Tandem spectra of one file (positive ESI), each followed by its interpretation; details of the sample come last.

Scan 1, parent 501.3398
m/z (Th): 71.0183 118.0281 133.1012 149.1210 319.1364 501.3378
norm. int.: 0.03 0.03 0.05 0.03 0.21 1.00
label: - - [C10H13+] - [C12H24NaO8+] [C25H50NaO8+ (precursor)]
Interpretation: Ion formula probably C25H50NaO8+. Observed at 17.0 min.
Possible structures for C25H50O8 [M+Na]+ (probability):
CCCCCCCCCCCCCOCCOCCOCCOCCOCCOCC(=O)O: 0.28
other: 0.72

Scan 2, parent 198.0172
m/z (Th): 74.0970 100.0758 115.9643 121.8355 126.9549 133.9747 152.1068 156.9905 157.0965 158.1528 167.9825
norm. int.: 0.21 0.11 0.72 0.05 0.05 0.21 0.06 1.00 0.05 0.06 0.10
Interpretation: Unassigned. Observed at 16.9 min.

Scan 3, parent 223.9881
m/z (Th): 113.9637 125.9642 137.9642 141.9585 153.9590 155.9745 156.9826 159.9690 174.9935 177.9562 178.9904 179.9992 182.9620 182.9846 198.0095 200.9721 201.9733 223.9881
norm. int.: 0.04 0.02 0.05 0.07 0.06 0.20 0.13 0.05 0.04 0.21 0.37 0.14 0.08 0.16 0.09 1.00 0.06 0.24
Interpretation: Likely inorganic or metal-containing ion. Observed at 17.2 min.

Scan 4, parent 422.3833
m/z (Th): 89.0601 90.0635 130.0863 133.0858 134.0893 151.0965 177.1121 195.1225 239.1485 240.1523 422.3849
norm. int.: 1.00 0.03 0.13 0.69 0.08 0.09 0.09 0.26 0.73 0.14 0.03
label: - - - - - [C6H15O4+] - [C8H19O5+] - - [C23H52NO5+ (precursor)]
Interpretation: Ion C23H52NO5+, likely [M+NH4]+ of C23H48O5; structure open. Observed at 17.2 min.
Possible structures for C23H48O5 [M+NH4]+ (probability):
2-[2-[2-(2-pentadecoxyethoxy)ethoxy]ethoxy]ethanol, CCCCCCCCCCCCCCCOCCOCCOCCOCCO: 0.48
other: 0.52

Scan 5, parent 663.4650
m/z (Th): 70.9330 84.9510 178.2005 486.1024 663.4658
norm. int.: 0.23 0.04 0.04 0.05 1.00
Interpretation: The ion is C33H68NaO11+. Another ion of the same compound would help confirm this. Observed at 16.9 min.

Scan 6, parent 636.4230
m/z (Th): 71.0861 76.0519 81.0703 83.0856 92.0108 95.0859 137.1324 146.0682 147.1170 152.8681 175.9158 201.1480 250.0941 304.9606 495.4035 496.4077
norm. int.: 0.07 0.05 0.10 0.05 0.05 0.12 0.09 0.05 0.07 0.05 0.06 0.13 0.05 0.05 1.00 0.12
label: [C5H11+] - [C6H9+] [C6H11+] - [C7H11+] [C10H17+] - [C11H15+] - - [C11H21O3+] - - [C30H55O5+] -
Interpretation: Ion formula probably C32H63NO9P+. Likely class: Glycerophospholipids. Observed at 17.1 min.

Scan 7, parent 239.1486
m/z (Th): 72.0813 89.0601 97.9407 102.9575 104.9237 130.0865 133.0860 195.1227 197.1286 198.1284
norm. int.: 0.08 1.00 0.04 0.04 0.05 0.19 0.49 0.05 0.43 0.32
label: - [C4H9O2+ (piece *CCOCCO)] - - - - [C6H13O3+ (piece *CCOCCOCCO)] [C8H19O5+ (C2H4O lost)] - -
Interpretation: Likely pentaethylene glycol, OCCOCCOCCOCCOCCO (C10H22O6, [M+H]+). Observed at 17.2 min.
Possible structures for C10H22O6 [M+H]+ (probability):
pentaethylene glycol, OCCOCCOCCOCCOCCO: 0.76
other: 0.24

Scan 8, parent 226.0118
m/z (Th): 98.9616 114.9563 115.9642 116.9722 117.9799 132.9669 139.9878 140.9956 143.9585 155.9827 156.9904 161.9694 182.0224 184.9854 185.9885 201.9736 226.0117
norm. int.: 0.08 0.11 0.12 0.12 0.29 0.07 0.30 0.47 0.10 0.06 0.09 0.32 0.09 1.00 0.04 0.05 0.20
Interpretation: Likely inorganic or metal-containing ion. Observed at 17.1 min.

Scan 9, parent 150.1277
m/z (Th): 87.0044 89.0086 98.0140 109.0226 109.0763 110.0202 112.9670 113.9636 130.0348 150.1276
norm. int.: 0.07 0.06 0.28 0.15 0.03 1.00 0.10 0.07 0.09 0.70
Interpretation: Ion formula probably C10H16N+. This spectrum alone may not be enough to confirm it. Much of the strong signal is not assigned to this ion. Observed at 17.2 min.

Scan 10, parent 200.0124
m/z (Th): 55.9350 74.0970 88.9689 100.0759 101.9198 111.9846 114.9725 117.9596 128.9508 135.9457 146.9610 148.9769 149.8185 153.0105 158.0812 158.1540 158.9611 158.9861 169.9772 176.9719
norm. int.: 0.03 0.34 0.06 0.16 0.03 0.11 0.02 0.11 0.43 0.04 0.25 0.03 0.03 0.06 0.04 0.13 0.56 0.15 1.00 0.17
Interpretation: No confident match or formula. Observed at 17.1 min.

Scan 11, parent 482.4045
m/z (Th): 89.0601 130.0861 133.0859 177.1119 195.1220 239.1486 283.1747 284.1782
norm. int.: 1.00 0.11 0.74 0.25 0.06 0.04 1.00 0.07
label: - - - - [C8H19O5+] [C10H23O6+] [C12H27O7+] -
Interpretation: Ion C25H56NO7+, likely [M+NH4]+ of C25H52O7; structure open. Observed at 17.2 min.
Possible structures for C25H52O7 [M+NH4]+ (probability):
CCCCCCCCCCCCCOCCOCCOCCOCCOCCOCCO: 0.27
CCCCCCCCCCCC(C)OCCOCCOCCOCCOCCOCCO (in silico): 0.08
other: 0.65

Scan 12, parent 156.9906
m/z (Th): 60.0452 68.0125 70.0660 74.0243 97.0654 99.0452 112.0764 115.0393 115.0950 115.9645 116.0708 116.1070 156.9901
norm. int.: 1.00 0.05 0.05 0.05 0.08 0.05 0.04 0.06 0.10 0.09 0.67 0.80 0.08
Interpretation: No annotation. Observed at 16.8 min.

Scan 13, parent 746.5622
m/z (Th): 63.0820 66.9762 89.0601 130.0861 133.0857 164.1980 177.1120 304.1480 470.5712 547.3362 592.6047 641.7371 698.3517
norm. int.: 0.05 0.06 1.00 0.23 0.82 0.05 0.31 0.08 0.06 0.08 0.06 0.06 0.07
label: - - [C4H9O2+] - [C6H13O3+] - [C8H17O4+] - - - - - -
Interpretation: Ion formula probably C37H80NO13+. Observed at 16.8 min.

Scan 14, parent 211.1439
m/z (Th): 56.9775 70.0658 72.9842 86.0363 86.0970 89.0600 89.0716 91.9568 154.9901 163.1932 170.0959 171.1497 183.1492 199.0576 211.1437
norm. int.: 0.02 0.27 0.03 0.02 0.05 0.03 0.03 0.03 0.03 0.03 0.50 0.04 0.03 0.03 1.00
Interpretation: The ion is C11H19N2O2+. Observed at 16.8 min.

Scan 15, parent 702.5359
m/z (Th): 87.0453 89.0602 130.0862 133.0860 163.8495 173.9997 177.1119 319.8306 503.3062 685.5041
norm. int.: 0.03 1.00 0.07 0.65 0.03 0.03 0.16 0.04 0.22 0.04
label: - [C4H9O2+] - [C6H13O3+] - - [C8H17O4+] - [C22H47O12+] -
Interpretation: Ion C35H76NO12+, likely [M+NH4]+ of C35H72O12; structure open. Observed at 16.8 min.
Possible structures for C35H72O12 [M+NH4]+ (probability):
CCCCCCCCCCCCCOCCOCCOCCOCCOCCOCCOCCOCCOCCOCCOCCO: 0.46
CC(C)CCCCCCCCCCOCCOCCOCCOCCOCCOCCOCCOCCOCCOCCOCCO: 0.04
other: 0.50

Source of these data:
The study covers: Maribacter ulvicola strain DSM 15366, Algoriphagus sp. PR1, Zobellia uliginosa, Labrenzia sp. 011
Medium: marine broth
Extract: SPE with methanol steps (20, 50, 100%)
Study: SPE extracts of four marine bacteria cultured in marine broth
